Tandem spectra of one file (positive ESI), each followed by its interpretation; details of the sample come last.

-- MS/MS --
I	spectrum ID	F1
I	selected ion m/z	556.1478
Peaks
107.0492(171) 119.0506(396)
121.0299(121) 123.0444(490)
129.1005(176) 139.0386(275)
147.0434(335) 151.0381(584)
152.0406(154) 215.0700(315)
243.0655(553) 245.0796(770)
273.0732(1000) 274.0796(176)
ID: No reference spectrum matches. Formula: undetermined. By mass alone: 123.0444 C7H7O2+. Elutes at 4.2 min.

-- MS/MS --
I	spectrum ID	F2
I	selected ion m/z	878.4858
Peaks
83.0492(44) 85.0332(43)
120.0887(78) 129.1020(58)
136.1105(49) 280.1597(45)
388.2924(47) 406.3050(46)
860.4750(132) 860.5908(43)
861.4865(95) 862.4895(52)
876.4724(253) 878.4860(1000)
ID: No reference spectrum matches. Formula: undetermined. Mass differences fit H2O to 860.4750. Elutes at 5.6 min.

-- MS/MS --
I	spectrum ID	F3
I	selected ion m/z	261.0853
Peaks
115.0536(80)[C9H7+ (loss of C4H6N2O4)] 117.0353(33)
118.0662(37) 142.0647(268)[C10H8N+ (loss of C3H5NO4)]
145.0269(43) 145.0750(39)
170.0594(1000)[C11H8NO+ (loss of C2H5NO3)] 171.0635(171)
177.0538(31) 188.0699(235)[C11H10NO2+ (loss of C2H3NO2)]
ID: Tentatively O=C(O)C1Cc2c([nH]c3ccccc23)C(C(=O)O)N1 (C13H12N2O4, [M+H]+). Elutes at 4.1 min.
Ranked candidates for C13H12N2O4 [M+H]+: O=C(O)C1Cc2c([nH]c3ccccc23)C(C(=O)O)N1 58%; not listed 42%

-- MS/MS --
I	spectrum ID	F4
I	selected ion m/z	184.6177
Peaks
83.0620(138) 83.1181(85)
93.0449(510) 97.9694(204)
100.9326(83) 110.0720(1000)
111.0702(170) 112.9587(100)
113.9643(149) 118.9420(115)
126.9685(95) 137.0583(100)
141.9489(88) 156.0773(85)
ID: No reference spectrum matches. Formula: undetermined. Elutes at 3.8 min.

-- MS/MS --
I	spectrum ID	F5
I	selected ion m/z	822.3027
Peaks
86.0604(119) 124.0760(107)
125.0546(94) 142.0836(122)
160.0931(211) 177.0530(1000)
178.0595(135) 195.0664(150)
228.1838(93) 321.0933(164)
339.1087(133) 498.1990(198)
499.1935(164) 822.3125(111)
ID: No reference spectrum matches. Formula: undetermined. Mass differences fit C12H20O10 to 498.1990. By mass alone: 124.0760 C7H10NO+, 86.0604 C4H8NO+. Elutes at 4.2 min.

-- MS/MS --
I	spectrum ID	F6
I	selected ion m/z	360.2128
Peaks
86.1005(315) 88.0386(204)[C3H6NO2+]
98.0246(256)[C4H4NO2+] 129.1018(614)[C6H13N2O+]
147.0447(237)[C9H7O2+] 155.1168(334)[C8H15N2O+]
156.1005(372) 166.0861(228)[C9H12NO2+ (loss of C7H18N2O4)]
172.1164(235) 183.1129(512)[C9H15N2O2+ (loss of C7H15NO4)]
200.1386(197)[C9H18N3O2+ (loss of C7H12O4)] 201.1233(1000)[C9H17N2O3+ (loss of C7H13NO3)]
212.0908(417)[C10H14NO4+ (loss of C6H16N2O2)] 229.1201(365)[C13H15N3O+•]
ID: Best ion formula, uncertain: C16H30N3O6+. The call may need more than this one scan. Elutes at 4.7 min.

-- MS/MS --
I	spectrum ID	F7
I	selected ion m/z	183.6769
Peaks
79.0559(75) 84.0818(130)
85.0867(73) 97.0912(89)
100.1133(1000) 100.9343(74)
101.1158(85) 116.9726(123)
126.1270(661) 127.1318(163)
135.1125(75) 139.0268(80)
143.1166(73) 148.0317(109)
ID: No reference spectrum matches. Formula: undetermined. Elutes at 5.3 min.

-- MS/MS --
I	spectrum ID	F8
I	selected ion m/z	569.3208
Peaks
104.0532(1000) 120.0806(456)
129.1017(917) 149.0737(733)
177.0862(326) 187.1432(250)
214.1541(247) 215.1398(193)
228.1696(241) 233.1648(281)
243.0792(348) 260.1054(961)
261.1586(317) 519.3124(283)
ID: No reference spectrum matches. Formula: undetermined. By mass alone: 120.0806 C8H10N+. Elutes at 5.2 min.

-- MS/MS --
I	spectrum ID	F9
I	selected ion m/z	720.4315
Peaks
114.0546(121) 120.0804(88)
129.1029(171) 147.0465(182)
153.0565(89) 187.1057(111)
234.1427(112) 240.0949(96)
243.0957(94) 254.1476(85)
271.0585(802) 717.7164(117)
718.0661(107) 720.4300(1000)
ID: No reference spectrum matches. Formula: undetermined. By mass alone: 129.1029 C6H13N2O+, 120.0804 C8H10N+, 114.0546 C5H8NO2+. Elutes at 5.3 min.

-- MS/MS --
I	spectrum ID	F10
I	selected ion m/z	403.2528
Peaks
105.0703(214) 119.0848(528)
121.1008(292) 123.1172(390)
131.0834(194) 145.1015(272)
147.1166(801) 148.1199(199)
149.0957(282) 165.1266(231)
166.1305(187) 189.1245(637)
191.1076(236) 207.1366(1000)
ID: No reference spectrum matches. Formula: undetermined. By mass alone: 147.1166 C11H15+, 145.1015 C11H13+, 123.1172 C9H15+, 121.1008 C9H13+, 119.0848 C9H11+, 105.0703 C8H9+. Elutes at 4.5 min.

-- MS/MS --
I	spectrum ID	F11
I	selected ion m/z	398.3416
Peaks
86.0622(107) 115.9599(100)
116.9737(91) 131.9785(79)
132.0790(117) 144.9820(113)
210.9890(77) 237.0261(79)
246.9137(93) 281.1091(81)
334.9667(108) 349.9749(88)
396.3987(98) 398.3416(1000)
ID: Best ion formula, uncertain: C27H44NO+. Elutes at 6.2 min.

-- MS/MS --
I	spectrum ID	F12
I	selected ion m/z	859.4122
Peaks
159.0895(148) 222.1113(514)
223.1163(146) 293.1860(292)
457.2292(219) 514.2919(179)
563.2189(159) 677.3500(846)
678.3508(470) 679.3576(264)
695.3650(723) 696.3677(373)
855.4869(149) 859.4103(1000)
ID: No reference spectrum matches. Formula: undetermined. Elutes at 5.7 min.

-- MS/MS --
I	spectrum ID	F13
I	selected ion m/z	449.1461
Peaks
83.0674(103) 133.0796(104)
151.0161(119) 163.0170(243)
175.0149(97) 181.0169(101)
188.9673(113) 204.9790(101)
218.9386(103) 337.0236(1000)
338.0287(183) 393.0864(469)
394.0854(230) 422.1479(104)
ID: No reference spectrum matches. Formula: undetermined. Elutes at 7.2 min.

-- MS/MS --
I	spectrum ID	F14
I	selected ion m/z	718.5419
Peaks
95.0886(151) 108.0879(144)
121.1037(122) 152.1586(136)
164.0980(136) 169.1618(134)
247.2529(184) 265.2525(134)[C18H33O+]
321.2903(134) 561.3699(131)
575.5025(233)[C37H67O4+ (loss of C2H10NO4P)] 576.5108(228)[C33H71NO4P+ (loss of C6H6O4)]
577.5196(1000)[C37H69O4+ (loss of C2H8NO4P)] 578.5245(539)[C33H73NO4P+ (loss of C6H4O4)]
ID: Best ion formula, uncertain: C39H77NO8P+. A better scan would help confirm this. Elutes at 12.2 min.

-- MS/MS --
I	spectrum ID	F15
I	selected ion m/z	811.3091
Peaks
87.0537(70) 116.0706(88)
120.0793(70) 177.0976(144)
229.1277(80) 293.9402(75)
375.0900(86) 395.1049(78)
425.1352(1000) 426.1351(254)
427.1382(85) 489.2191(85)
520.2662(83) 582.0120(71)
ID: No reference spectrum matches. Formula: undetermined. By mass alone: 116.0706 C5H10NO2+. Elutes at 7.4 min.

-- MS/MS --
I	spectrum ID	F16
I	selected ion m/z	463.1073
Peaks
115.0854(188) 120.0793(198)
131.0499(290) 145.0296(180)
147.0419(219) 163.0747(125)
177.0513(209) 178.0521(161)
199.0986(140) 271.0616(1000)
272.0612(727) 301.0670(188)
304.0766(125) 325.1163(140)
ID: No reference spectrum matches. Formula: undetermined. By mass alone: 115.0854 C5H11N2O+. Elutes at 5.1 min.

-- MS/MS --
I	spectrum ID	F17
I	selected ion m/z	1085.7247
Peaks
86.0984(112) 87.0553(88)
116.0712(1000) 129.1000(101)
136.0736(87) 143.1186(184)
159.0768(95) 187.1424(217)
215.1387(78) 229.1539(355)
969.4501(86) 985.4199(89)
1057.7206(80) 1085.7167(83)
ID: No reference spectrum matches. Formula: undetermined. By mass alone: 143.1186 C7H15N2O+, 116.0712 C5H10NO2+, 87.0553 C3H7N2O+. Elutes at 6.5 min.

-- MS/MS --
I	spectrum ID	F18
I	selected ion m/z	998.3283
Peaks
147.0440(337)[C9H7O2+] 213.0924(89)
226.0862(247)[C14H12NO2+] 227.0941(174)[C14H13NO2+•]
293.0979(402)[C22H13O+] 364.1107(160)
382.1267(1000)[C21H20NO6+] 383.1327(238)
384.1219(89)[C24H18NO4+] 526.1714(125)
544.1798(301) 545.1949(105)
836.2719(109)[C42H46NO17+ (loss of C6H10O5)] 998.3290(426)[C48H56NO22+ (precursor)]
ID: Best ion formula, uncertain: C48H56NO22+. This ion alone may not settle the call. Elutes at 4.9 min.

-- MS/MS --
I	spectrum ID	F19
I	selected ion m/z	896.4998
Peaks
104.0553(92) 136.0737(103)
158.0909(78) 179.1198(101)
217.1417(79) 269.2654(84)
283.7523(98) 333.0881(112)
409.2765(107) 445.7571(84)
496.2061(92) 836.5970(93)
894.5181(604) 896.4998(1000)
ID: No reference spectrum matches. Formula: undetermined. Elutes at 6.2 min.

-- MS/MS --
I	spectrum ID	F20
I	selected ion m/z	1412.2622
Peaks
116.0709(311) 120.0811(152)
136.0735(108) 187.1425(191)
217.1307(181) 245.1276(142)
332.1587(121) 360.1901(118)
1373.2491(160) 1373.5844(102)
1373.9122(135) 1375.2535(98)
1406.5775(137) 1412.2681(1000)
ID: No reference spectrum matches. Formula: undetermined. By mass alone: 120.0811 C8H10N+, 116.0709 C5H10NO2+. Elutes at 6.4 min.

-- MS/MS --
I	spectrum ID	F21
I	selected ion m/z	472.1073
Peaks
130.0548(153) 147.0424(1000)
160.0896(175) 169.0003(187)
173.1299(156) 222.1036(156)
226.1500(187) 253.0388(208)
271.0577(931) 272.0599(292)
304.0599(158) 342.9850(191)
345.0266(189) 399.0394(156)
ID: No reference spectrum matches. Formula: undetermined. Elutes at 5.0 min.

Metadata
Source: Solanum tuberosum
Acquired on: maXis Impact
Run details: flesh color: Red; strain: All Red; treatment: raw (unprocessed); method: C18 reversed-phase, positive polarity, maXis Impact; material: potato tuber
Project: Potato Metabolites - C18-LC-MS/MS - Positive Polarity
